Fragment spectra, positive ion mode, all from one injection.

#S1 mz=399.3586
57.074, 2
199.075, 9
256.963, 3
295.368, 4
296.294, 100 = C19H38NO+
299.162, 9
338.970, 9
339.214, 2
399.354, 39
Call: [M+H]+ of C23H46N2O3; probably pendecamaine, CCCCCCCCCCCCCCCC(=O)NCCC[N+](C)(C)CC(=O)[O-] or a near isomer. Class: Carboxylic acids and derivatives. Confidence 0.78. Retention 1.5 min.
Candidates for C23H46N2O3 [M+H]+, with the chance of each: pendecamaine, CCCCCCCCCCCCCCCC(=O)NCCC[N+](C)(C)CC(=O)[O-]: 0.78; other: 0.22

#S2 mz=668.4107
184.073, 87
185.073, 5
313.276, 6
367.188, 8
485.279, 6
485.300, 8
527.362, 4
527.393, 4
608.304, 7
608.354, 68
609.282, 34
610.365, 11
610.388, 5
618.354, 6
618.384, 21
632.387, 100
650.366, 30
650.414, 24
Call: Tentative composition C32H63NO11P+. This ion alone may not settle the call. Retention 1.5 min.

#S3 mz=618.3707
125.001, 1 = C2H6O4P+
155.007, 1
184.073, 19
341.308, 10
435.306, 2
477.326, 3
495.340, 1
559.242, 3
559.266, 1
559.305, 3 = C28H48O9P+
565.285, 1
565.314, 3
575.304, 1
583.326, 6
601.338, 3
616.367, 1
616.402, 1
618.373, 100 = C31H57NO9P+ (precursor)
Call: Tentative composition C31H57NO9P+. Class: Glycerophospholipids. Confidence 0.64. Retention 1.6 min.

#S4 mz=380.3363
89.062, 8
100.115, 4
102.127, 4
133.085, 6
177.106, 3
184.076, 6
195.121, 19 = C8H19O5+
251.046, 17
256.969, 2
257.248, 2
260.958, 2
279.096, 8
297.160, 5
319.189, 10
320.199, 96
322.167, 3
363.311, 100 = C20H43O5+
380.339, 44 = C20H46NO5+ (precursor)
Call: [M+NH4]+ of C20H42O5; probably 3,6,9,12-Tetraoxatetracosan-1-ol, CCCCCCCCCCCCOCCOCCOCCOCCO or a near isomer. A better scan would help confirm this. Confidence 0.73. Retention 1.9 min.
Candidates for C20H42O5 [M+NH4]+, with the chance of each: 3,6,9,12-Tetraoxatetracosan-1-ol, CCCCCCCCCCCCOCCOCCOCCOCCO: 0.73; other: 0.27

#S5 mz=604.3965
86.098, 3
124.999, 3
151.080, 5
184.074, 80
225.115, 2
282.279, 5 = C18H36NO+
313.275, 3
451.334, 6 = C27H48O3P+
463.339, 100 = C28H47O5+
507.410, 4
520.306, 3
524.448, 7
545.261, 9
545.279, 10
586.353, 10
Call: Tentative composition C31H59NO8P+. Retention 1.9 min.

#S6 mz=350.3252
57.076, 6
71.088, 6
89.060, 4
113.135, 3
133.087, 3
151.097, 23 = C6H15O4+
333.195, 5
333.300, 100 = C19H41O4+
333.339, 2
350.328, 44 = C19H44NO4+ (precursor)
Call: [M+NH4]+ of C19H40O4; a weak lead is 2-[2-(2-tridecoxyethoxy)ethoxy]ethanol, CCCCCCCCCCCCCOCCOCCOCCO or something close to it. Confidence 0.51. Retention 1.7 min.
Candidates for C19H40O4 [M+NH4]+, with the chance of each: 2-[2-(2-tridecoxyethoxy)ethoxy]ethanol, CCCCCCCCCCCCCOCCOCCOCCO: 0.35; 2-[2-[2-(11-methyldodecoxy)ethoxy]ethoxy]ethanol, CC(C)CCCCCCCCCCOCCOCCOCCO: 0.05; other: 0.60

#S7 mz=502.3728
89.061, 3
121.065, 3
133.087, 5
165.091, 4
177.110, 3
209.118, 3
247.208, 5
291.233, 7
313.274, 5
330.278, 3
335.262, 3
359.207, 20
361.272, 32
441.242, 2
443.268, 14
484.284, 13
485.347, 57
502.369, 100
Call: Neutral losses: NH3 to 485.347. By mass alone: 133.087 C6H13O3+. Retention 1.4 min.

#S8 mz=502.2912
91.054, 3
127.071, 3
133.101, 28 = C10H13+
149.095, 11 = C8H14NaO+
153.089, 7 = C7H14NaO2+
171.099, 9 = C7H16NaO3+
176.986, 3
189.114, 8 = C9H17O4+
313.271, 3
337.203, 22
339.286, 10 = C19H40NaO3+
361.266, 10
441.235, 23
443.253, 100
457.787, 4
459.250, 88 = C21H41NaO7P+
485.291, 70
500.708, 3
Call: Tentative composition C23H46NNaO7P+. Class: Glycerophospholipids. Confidence 0.70. Retention 1.9 min.

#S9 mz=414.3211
71.087, 3
88.114, 10
89.061, 6
102.128, 3
121.064, 10 = C8H9O+
133.085, 8
147.077, 4
165.091, 11 = C10H13O2+
184.069, 4
227.124, 3
247.202, 5
271.154, 72 = C14H23O5+
291.232, 6
294.181, 10
354.210, 6
379.323, 3
397.292, 100 = C23H41O5+
414.320, 75 = C23H44NO5+ (precursor)
Call: Likely formula C23H40O5 ([M+NH4]+, ion C23H44NO5+). A better scan would help confirm this. Confidence 0.90. Retention 1.5 min.
Candidates for C23H40O5 [M+NH4]+, with the chance of each: CCCCCCC(C)(C)c1ccc(OCCOCCOCCOCCO)cc1: 0.28; nonoxynol 4, CCCCCCCCCc1ccc(OCCOCCOCCOCCO)cc1: 0.16; CC(C)CCCCCCc1ccc(OCCOCCOCCOCCO)cc1: 0.05; CCCCCC(C)(CC)c1ccc(OCCOCCOCCOCCO)cc1: 0.03; other: 0.48

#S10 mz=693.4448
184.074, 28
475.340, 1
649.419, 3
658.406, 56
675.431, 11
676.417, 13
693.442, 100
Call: Neutral losses: NH3 to 676.417. Formula candidates: C34H66N2O10P+ (score 0.41, explains 94%); C36H61N4O9+ (score 0.19, explains 91%); C39H62N2NaO7+ (score 0.17, explains 91%). Retention 1.7 min.

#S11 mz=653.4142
184.073, 30
478.327, 2 = C24H49NO6P+
496.339, 23 = C24H51NO7P+
594.328, 1
595.376, 5 = C28H56N2O9P+
609.386, 1
618.373, 44 = C31H57NO9P+
635.403, 9 = C31H60N2O9P+
636.385, 5 = C31H59NO10P+
653.411, 100 = C31H62N2O10P+ (precursor)
Call: Tentative composition C31H62N2O10P+. Retention 1.7 min.

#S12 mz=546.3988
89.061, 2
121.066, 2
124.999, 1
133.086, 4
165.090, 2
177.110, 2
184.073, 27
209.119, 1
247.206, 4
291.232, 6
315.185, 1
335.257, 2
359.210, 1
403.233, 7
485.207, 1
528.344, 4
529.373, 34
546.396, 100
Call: Neutral losses: NH3 to 529.373. By mass alone: 121.066 C8H9O+. Retention 1.4 min.

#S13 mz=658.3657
146.980, 1
184.072, 2
441.243, 1
457.304, 1
475.302, 13
494.290, 1
518.322, 1
598.308, 1 = C28H50NNaO9P+
599.295, 30 = C28H49NaO10P+
640.378, 1
658.370, 100 = C31H58NNaO10P+ (precursor)
Call: Tentative composition C31H58NNaO10P+. Retention 1.5 min.

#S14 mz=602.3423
146.984, 1
287.028, 1
397.300, 1
419.275, 26
441.238, 3 = C21H39NaO6P+
461.328, 1
543.266, 36 = C25H45NaO9P+
602.341, 100 = C28H54NNaO9P+ (precursor)
Call: Tentatively the lipid PC 20:1;O (C28H54NO9P, [M+Na]+). Confidence 0.66. Retention 1.8 min.

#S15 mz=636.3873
125.000, 1
184.073, 33
478.332, 1
496.347, 4
618.372, 39 = C31H57NO9P+
634.354, 2
636.386, 100 = C31H59NO10P+ (precursor)
Call: Tentative composition C31H59NO10P+. Retention 1.5 min.

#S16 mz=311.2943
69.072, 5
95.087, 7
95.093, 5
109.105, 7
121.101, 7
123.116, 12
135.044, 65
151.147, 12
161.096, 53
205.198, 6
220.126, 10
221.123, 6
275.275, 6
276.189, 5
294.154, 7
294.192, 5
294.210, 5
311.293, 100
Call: The ion is C20H39O2+. A better scan would help confirm this. Retention 1.7 min.

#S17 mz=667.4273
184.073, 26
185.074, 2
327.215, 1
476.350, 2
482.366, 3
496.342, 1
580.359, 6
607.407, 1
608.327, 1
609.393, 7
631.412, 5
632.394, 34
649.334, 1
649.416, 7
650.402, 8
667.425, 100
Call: Neutral losses: NH3 to 650.402, H2O to 649.416, H2O + NH3 to 632.394, 2 H2O to 631.412. Formula candidates: C37H60N2NaO7+ (score 0.27, explains 87%). Retention 1.8 min.

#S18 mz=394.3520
57.074, 2
71.086, 3
85.103, 3
88.122, 4
89.062, 7
99.118, 3
133.087, 10
177.111, 5
195.123, 30 = C8H19O5+
267.209, 3
311.181, 3
334.171, 71
377.255, 11
377.276, 5
377.326, 100 = C21H45O5+
394.350, 39 = C21H48NO5+ (precursor)
Call: Tentative composition C21H48NO5+. A better scan would help confirm this. Confidence 0.75. Retention 1.9 min.
Candidates for C21H44O5 [M+NH4]+, with the chance of each: 2-[2-[2-(2-tridecoxyethoxy)ethoxy]ethoxy]ethanol, CCCCCCCCCCCCCOCCOCCOCCOCCO: 0.16; other: 0.84

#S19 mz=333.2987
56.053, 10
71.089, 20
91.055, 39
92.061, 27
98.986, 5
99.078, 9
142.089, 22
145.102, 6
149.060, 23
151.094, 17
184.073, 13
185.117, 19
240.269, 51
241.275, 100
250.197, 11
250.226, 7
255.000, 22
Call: By mass alone: 91.055 C7H7+. Commonly read as 91.055 (benzyl or tropylium), though other structures fit. Retention 1.8 min.

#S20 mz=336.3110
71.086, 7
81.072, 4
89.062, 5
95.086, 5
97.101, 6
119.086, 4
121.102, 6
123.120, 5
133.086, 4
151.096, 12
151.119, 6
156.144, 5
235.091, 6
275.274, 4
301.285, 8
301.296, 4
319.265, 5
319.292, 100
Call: The ion is C18H42NO4+. A better scan would help confirm this. Retention 1.9 min.

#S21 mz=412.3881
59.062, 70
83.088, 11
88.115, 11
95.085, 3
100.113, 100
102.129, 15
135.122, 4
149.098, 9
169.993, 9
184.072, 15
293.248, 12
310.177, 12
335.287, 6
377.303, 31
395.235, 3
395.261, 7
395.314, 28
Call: By mass alone: 102.129 C6H16N+, 100.113 C6H14N+. Retention 1.8 min.

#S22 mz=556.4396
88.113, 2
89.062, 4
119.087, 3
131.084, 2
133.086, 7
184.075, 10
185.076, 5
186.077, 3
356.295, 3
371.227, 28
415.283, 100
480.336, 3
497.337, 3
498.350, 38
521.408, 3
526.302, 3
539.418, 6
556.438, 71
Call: Tentative composition C28H62NO9+. Retention 1.5 min.

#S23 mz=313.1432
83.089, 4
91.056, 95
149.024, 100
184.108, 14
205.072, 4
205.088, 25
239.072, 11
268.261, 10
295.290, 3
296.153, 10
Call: Tentative composition C19H21O4+. A better scan would help confirm this. Retention 1.9 min.

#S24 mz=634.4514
89.062, 1
121.065, 1 = C8H9O+
133.086, 2 = C6H13O3+
165.090, 1 = C10H13O2+
177.110, 1
184.074, 5
247.206, 2 = C17H27O+
273.219, 1
291.231, 5 = C19H31O2+
335.257, 2 = C21H35O3+
491.287, 2 = C24H43O10+
493.352, 1
529.361, 1
537.450, 1
575.288, 1
616.381, 1
617.423, 23 = C33H61O10+
634.451, 100 = C33H64NO10+ (precursor)
Call: Tentatively Nonoxynol-9, CCCCCCCCCc1ccc(OCCOCCOCCOCCOCCOCCOCCOCCOCCO)cc1 (C33H60O10, [M+NH4]+). Class: Phenol ethers. Confidence 0.63. Retention 1.4 min.
Candidates for C33H60O10 [M+NH4]+, with the chance of each: Nonoxynol-9, CCCCCCCCCc1ccc(OCCOCCOCCOCCOCCOCCOCCOCCOCCO)cc1: 0.63; CCC(C)CCC(CC)c1ccc(OCCOCCOCCOCCOCCOCCOCCOCCOCCO)cc1: 0.07; CCC(C)CC(C)(CC)c1ccc(OCCOCCOCCOCCOCCOCCOCCOCCOCCO)cc1: 0.06; CCCCCCC(C)(C)c1ccc(OCCOCCOCCOCCOCCOCCOCCOCCOCCO)cc1: 0.04; other: 0.20

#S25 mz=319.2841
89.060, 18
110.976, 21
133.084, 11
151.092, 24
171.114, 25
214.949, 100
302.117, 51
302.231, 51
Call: Tentative composition C18H39O4+. This spectrum alone may not be enough to confirm it. Retention 1.9 min.

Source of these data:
Sample origin: Mus musculus
This injection: health: control; enos background: +/+; material: kidney; genotype: db/m
Title: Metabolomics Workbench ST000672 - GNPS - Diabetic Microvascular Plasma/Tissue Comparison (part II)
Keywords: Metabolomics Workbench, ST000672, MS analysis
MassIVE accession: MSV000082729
